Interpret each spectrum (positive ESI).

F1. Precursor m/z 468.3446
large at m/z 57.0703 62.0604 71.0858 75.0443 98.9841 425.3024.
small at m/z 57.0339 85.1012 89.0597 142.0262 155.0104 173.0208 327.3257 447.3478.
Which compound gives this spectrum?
Probably LPE O-18:0, C23H50NO6P, as [M+H]+. It comes off at 420 s.
Fragment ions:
- 57.0339: C3H5O+
- 57.0703: C4H9+
- 62.0604: C2H8NO+
- 71.0858: C5H11+
- 75.0443: C3H7O2+
- 85.1012: C6H13+
- 98.9841: H4O4P+
- 142.0262: C2H9NO4P+
- 155.0104: C3H8O5P+
- 173.0208: C3H10O6P+
- 327.3257: C21H43O2+
- 425.3024: C21H46O6P+ loss of C2H5N

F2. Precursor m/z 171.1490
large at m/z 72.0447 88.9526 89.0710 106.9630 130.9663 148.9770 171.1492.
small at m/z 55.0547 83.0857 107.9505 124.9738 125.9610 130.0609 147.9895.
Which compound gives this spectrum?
Likely formula C9H18N2O ([M+H]+, ion C9H19N2O+). Much of the strong signal is not assigned to this ion. It comes off at 421 s.

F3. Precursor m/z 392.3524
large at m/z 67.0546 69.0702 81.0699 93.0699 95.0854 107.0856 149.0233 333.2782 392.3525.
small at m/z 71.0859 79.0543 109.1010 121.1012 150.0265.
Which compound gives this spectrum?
The ion is C25H46NO2+. It comes off at 420 s.
Fragment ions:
- 67.0546: C5H7+
- 69.0702: C5H9+
- 71.0859: C5H11+
- 79.0543: C6H7+
- 81.0699: C6H9+
- 93.0699: C7H9+
- 95.0854: C7H11+
- 107.0856: C8H11+
- 109.1010: C8H13+
- 121.1012: C9H13+
- 333.2782: C22H37O2+ loss of C3H9N
- 392.3525: precursor

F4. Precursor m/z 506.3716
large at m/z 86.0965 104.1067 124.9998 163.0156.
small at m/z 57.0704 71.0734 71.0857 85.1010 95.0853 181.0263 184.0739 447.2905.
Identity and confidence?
Low-mass fragments fit 104.1067 C5H14NO+, 86.0965 C5H12N+. No formula scored well. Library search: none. It comes off at 417 s.

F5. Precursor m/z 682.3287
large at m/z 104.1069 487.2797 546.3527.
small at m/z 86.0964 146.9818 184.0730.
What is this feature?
Low-mass fragments fit 104.1069 C5H14NO+, 86.0964 C5H12N+. No formula scored well. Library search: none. It comes off at 419 s.

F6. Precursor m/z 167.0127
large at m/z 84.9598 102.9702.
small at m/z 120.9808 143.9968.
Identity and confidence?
Reads as inorganic or metal-containing ion. It comes off at 417 s.

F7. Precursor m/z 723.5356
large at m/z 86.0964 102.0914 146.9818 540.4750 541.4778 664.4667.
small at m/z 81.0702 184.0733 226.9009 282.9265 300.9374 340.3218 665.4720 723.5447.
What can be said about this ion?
Low-mass fragments fit 102.0914 C5H12NO+, 86.0964 C5H12N+, 81.0702 C6H9+. No formula scored well. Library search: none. It comes off at 410 s.

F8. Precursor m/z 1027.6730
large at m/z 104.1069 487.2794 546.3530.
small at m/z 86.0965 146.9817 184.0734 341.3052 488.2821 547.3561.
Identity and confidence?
Low-mass fragments fit 104.1069 C5H14NO+, 86.0965 C5H12N+. No formula scored well. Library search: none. It comes off at 412 s.

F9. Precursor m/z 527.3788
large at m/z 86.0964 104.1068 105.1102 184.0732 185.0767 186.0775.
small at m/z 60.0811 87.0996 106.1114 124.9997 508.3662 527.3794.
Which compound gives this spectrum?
Low-mass fragments fit 104.1068 C5H14NO+, 86.0964 C5H12N+, 60.0811 C3H10N+. No formula scored well. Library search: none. It comes off at 413 s.

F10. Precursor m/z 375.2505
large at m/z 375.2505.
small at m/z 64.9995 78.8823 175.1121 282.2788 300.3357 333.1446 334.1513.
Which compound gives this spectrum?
The ion is C21H36NaO4+. This ion alone may not settle the call. It comes off at 410 s.

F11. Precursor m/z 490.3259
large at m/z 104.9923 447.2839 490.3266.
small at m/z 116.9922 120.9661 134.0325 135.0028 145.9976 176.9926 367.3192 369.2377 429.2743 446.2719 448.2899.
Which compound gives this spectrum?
The ion is C23H50NNaO6P+. It comes off at 422 s.

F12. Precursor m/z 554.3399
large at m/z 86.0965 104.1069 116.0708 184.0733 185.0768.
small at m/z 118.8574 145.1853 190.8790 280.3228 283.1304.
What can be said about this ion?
Low-mass fragments fit 116.0708 C5H10NO2+, 104.1069 C5H14NO+, 86.0965 C5H12N+. No formula scored well. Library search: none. It comes off at 418 s.

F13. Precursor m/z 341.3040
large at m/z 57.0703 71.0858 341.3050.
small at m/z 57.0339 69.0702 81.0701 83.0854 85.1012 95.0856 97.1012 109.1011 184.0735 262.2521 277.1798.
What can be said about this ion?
Low-mass fragments fit 109.1011 C8H13+, 97.1012 C7H13+, 95.0856 C7H11+, 85.1012 C6H13+, 83.0854 C6H11+, 81.0701 C6H9+, 71.0858 C5H11+, 69.0702 C5H9+, 57.0703 C4H9+, 57.0339 C3H5O+. Candidate ion formulas, none certain: C21H41O3+ (77% of fragment height). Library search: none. It comes off at 412 s.

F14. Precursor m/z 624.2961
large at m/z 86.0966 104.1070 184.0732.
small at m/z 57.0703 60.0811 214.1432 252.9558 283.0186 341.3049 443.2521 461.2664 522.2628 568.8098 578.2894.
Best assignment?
Low-mass fragments fit 104.1070 C5H14NO+, 86.0966 C5H12N+. Candidate ion formulas, none certain: C30H51KNO8S+ (87% of fragment height). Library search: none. It comes off at 419 s.

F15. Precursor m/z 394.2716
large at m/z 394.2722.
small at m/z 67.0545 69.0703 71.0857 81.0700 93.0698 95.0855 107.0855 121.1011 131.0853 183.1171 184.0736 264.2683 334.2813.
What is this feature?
Best ion formula, uncertain: C19H41NO5P+. A better scan would help confirm this. It comes off at 420 s.
Fragment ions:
- 67.0545: C5H7+
- 69.0703: C5H9+
- 71.0857: C5H11+
- 81.0700: C6H9+
- 93.0698: C7H9+
- 95.0855: C7H11+
- 107.0855: C8H11+
- 121.1011: C9H13+
- 131.0853: C10H11+
- 183.1171: C14H15+
- 184.0736: C5H15NO4P+
- 264.2683: C18H34N+
- 394.2722: precursor
Candidates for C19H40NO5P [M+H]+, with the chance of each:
- 2-amino-3-[hexadecyl(hydroxy)phosphoryl]oxypropanoic acid, CCCCCCCCCCCCCCCCP(=O)(O)OCC(N)C(=O)O, p=0.27
- not listed, p=0.73
